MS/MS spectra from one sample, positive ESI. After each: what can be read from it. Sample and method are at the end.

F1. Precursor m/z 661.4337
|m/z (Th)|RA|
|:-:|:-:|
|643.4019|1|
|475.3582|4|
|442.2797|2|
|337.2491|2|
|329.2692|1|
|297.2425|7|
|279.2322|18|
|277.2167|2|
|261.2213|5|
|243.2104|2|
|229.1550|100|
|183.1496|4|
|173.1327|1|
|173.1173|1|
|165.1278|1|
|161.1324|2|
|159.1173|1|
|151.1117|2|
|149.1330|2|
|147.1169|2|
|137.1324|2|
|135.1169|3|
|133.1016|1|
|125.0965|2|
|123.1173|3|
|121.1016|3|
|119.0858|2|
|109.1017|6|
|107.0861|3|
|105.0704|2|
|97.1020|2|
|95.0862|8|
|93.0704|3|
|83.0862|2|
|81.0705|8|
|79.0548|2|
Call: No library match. No formula scored well. Fragments with one fitting formula: 109.1017 C8H13+, 95.0862 C7H11+, 81.0705 C6H9+. Retention 564 s.

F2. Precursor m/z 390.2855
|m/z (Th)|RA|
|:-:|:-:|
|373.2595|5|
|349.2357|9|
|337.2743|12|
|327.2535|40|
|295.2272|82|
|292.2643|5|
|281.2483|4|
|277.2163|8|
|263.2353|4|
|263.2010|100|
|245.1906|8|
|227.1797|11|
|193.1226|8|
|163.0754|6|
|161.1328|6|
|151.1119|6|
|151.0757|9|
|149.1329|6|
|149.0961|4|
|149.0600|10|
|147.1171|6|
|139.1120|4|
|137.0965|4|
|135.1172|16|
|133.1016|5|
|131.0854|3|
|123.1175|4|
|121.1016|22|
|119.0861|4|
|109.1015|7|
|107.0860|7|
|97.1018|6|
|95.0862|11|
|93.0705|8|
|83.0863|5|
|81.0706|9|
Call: Tentative composition C20H40NO6+. Retention 564 s.
Peaks:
  373.2595 C20H37O6+ (loss of NH3)
  327.2535 C19H35O4+ (loss of CH5NO2)
  295.2272 C18H31O3+ (loss of C2H9NO3)
  292.2643 C19H34NO+ (loss of CH6O5)
  277.2163 C18H29O2+
  263.2010 C17H27O2+
  245.1906 C17H25O+
  227.1797 C17H23+
  193.1226 C12H17O2+
  163.0754 C10H11O2+
  161.1328 C12H17+
  151.1119 C10H15O+
  151.0757 C9H11O2+
  149.1329 C11H17+
  149.0961 C10H13O+
  149.0600 C9H9O2+
  147.1171 C11H15+
  137.0965 C9H13O+
  135.1172 C10H15+
  133.1016 C10H13+
  121.1016 C9H13+
  119.0861 C9H11+
  109.1015 C8H13+
  107.0860 C8H11+
  97.1018 C7H13+
  95.0862 C7H11+
  93.0705 C7H9+
  83.0863 C6H11+
  81.0706 C6H9+

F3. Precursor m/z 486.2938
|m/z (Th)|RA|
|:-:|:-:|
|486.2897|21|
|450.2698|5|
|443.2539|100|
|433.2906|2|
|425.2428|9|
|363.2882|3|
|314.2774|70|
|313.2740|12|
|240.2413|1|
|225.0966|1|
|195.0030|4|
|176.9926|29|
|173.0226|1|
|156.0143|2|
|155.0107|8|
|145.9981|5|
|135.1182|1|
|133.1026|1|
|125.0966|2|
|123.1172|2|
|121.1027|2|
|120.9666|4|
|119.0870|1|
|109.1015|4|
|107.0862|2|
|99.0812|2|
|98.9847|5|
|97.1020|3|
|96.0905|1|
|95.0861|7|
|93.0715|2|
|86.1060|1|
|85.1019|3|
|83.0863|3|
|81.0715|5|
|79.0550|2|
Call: Probably LPE O-18:2, C23H46NO6P, as [M+Na]+. Retention 567 s.
Peaks:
  443.2539 C21H41NaO6P+ (loss of C2H5N)
  425.2428 C21H39NaO5P+ (loss of C2H7NO)
  313.2740 C19H37O3+
  195.0030 C3H9NaO6P+
  176.9926 C3H7NaO5P+
  145.9981 C2H6NNaO3P+
  95.0861 C7H11+

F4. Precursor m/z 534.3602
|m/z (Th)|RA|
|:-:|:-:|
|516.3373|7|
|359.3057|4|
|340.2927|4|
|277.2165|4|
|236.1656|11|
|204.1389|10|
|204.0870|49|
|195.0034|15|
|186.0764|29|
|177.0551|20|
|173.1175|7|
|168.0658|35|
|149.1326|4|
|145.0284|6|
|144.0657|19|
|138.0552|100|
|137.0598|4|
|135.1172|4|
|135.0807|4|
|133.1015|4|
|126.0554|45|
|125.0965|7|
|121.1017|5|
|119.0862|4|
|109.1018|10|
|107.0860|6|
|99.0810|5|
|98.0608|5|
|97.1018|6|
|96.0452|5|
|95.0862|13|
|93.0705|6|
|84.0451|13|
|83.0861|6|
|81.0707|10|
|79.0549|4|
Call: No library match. No formula scored well. Fragments with one fitting formula: 144.0657 C6H10NO3+, 109.1018 C8H13+, 107.0860 C8H11+, 99.0810 C6H11O+, 97.1018 C7H13+, 96.0452 C5H6NO+, 95.0862 C7H11+, 93.0705 C7H9+, 84.0451 C4H6NO+, 83.0861 C6H11+, 81.0707 C6H9+. Retention 570 s.

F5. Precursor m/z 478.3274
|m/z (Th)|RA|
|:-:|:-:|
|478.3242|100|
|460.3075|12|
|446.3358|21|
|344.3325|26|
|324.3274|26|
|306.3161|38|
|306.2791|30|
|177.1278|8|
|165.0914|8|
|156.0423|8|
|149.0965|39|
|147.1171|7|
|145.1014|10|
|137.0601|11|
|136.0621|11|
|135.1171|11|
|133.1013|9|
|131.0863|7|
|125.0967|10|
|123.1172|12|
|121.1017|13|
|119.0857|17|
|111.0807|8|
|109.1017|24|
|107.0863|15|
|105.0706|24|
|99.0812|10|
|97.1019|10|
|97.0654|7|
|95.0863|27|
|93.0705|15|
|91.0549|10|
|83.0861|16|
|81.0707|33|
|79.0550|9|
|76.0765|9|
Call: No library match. Ranked ion formulas (unconfirmed): C26H44N3O5+ 0.14. Fragments with one fitting formula: 147.1171 C11H15+, 145.1014 C11H13+, 135.1171 C10H15+, 133.1013 C10H13+, 131.0863 C10H11+, 125.0967 C8H13O+, 123.1172 C9H15+, 121.1017 C9H13+, 119.0857 C9H11+, 109.1017 C8H13+, 107.0863 C8H11+, 105.0706 C8H9+, 99.0812 C6H11O+, 97.1019 C7H13+, 97.0654 C6H9O+, 95.0863 C7H11+, 93.0705 C7H9+, 91.0549 C7H7+, 83.0861 C6H11+, 81.0707 C6H9+, 79.0550 C6H7+, 76.0765 C3H10NO+. Retention 571 s.

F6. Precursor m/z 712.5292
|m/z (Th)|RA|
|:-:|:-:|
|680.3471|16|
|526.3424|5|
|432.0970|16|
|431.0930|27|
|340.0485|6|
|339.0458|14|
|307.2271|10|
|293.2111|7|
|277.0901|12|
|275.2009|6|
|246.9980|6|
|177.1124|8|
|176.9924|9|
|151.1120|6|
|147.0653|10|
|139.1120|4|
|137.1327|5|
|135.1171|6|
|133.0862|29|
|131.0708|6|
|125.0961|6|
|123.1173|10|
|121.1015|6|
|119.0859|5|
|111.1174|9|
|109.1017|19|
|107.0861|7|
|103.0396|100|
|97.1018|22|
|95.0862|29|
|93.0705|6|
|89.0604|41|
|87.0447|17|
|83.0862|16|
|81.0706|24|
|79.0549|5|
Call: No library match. No formula scored well. Fragments with one fitting formula: 137.1327 C10H17+, 135.1171 C10H15+, 131.0708 C6H11O3+, 123.1173 C9H15+, 121.1015 C9H13+, 111.1174 C8H15+, 109.1017 C8H13+, 107.0861 C8H11+, 103.0396 C4H7O3+, 97.1018 C7H13+, 95.0862 C7H11+, 93.0705 C7H9+, 89.0604 C4H9O2+, 87.0447 C4H7O2+, 83.0862 C6H11+, 81.0706 C6H9+. Retention 575 s.

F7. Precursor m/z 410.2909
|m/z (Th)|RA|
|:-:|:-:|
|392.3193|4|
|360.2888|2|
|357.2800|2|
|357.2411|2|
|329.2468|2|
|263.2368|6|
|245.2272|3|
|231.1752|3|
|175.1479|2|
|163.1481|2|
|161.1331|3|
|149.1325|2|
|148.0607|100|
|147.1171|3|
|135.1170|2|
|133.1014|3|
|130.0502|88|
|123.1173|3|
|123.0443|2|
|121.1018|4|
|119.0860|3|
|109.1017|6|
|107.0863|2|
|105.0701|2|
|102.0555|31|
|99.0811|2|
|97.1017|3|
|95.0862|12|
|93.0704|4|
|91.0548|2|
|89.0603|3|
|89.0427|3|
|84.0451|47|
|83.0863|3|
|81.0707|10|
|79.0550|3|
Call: Ion C23H40NO5+, likely [M+H]+ of C23H39NO5; structure open. Likely class: Carboxylic acids and derivatives. Retention 576 s.
Peaks:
  263.2368 C18H31O+
  148.0607 C5H10NO4+
  130.0502 C5H8NO3+
  109.1017 C8H13+
  102.0555 C4H8NO2+
  95.0862 C7H11+
  93.0704 C7H9+
  84.0451 C4H6NO+
  81.0707 C6H9+

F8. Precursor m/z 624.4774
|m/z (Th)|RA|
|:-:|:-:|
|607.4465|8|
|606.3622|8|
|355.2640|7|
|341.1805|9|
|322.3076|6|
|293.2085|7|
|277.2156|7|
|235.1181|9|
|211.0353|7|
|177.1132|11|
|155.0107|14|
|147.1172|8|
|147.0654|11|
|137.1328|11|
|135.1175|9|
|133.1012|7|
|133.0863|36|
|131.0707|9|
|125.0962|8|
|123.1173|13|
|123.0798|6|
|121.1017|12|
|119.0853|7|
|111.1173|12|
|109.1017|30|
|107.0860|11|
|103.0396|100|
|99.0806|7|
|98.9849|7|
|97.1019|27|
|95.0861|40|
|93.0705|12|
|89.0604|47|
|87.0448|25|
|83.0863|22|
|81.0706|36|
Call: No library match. No formula scored well. Fragments with one fitting formula: 147.1172 C11H15+, 137.1328 C10H17+, 135.1175 C10H15+, 133.1012 C10H13+, 123.1173 C9H15+, 121.1017 C9H13+, 119.0853 C9H11+, 111.1173 C8H15+, 109.1017 C8H13+, 107.0860 C8H11+, 103.0396 C4H7O3+, 97.1019 C7H13+, 95.0861 C7H11+, 93.0705 C7H9+, 89.0604 C4H9O2+, 87.0448 C4H7O2+, 83.0863 C6H11+, 81.0706 C6H9+. Retention 577 s.

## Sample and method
Organism or sample type: Mus musculus
Mass spectrometer: Q Exactive
Preparation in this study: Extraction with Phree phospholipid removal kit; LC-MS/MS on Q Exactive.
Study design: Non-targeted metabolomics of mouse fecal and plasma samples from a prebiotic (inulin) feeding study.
Material: feces
Treatment: inulin prebiotic
Extract: Phree phospholipid removal kit
Project: Plasma and Fecal Samples
